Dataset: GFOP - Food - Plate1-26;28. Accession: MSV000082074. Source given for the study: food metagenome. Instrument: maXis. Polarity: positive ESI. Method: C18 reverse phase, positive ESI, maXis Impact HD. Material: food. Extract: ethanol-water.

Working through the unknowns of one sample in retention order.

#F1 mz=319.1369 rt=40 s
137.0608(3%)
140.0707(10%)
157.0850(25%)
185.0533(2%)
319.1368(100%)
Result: Best ion formula, uncertain: C12H24NaO8+. Confidence 0.72.
Peak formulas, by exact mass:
- 319.1368: C12H24NaO8+ (precursor)
- 157.0850: C6H14NaO3+
- 137.0608: C8H9O2+

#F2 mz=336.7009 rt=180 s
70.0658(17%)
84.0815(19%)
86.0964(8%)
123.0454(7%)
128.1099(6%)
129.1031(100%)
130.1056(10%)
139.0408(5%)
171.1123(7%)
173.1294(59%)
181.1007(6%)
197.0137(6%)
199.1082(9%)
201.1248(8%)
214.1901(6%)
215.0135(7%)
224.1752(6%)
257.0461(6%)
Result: By mass alone: 123.0454 C7H7O2+, 86.0964 C5H12N+, 84.0815 C5H10N+, 70.0658 C4H8N+. No confident formula. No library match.

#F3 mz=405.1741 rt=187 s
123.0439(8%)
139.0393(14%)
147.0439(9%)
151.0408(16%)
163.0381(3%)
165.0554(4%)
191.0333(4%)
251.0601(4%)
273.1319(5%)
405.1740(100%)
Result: Neutral losses: C5H8O4 to 273.1319. Tentative formulas, best first: C16H30NaO10+ (score 0.34, explains 92%). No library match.

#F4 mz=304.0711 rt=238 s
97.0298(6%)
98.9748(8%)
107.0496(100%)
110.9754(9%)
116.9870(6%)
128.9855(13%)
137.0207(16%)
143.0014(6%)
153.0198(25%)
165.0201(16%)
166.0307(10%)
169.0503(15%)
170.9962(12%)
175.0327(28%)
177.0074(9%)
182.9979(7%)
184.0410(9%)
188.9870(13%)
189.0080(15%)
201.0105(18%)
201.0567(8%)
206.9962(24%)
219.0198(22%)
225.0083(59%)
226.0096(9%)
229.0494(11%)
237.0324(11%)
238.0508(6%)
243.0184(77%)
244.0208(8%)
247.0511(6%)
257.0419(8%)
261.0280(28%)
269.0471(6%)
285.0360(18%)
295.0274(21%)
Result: Reads as calcium adduct ion (CaC10H18NO7+). Confidence 0.62.

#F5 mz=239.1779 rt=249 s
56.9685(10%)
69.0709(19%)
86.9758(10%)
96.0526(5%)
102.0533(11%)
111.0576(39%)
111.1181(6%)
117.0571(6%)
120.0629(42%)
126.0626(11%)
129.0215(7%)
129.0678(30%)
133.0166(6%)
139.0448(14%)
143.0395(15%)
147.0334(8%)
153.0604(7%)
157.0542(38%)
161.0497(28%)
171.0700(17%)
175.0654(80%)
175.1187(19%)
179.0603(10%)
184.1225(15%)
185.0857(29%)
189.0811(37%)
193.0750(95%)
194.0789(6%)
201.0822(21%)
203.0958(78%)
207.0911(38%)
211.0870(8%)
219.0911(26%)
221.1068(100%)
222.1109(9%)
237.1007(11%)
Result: By mass alone: 111.1181 C8H15+, 69.0709 C5H9+. No confident formula. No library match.
